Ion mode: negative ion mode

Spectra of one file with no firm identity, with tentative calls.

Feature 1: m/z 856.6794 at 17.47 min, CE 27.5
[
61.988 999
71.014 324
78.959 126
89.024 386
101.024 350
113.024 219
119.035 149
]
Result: Ion formula probably C49H92NO10-. The selected precursor is its M+2 isotope peak.

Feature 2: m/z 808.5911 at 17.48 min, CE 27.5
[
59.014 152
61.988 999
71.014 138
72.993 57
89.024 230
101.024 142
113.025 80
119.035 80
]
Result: Unassigned.

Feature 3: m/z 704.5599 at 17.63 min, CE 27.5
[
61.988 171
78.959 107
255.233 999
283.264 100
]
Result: Ion formula probably C39H79NO7P-. Class: Glycerophospholipids.
Annotated peaks: 78.959 O3P-; 283.264 C18H35O2-
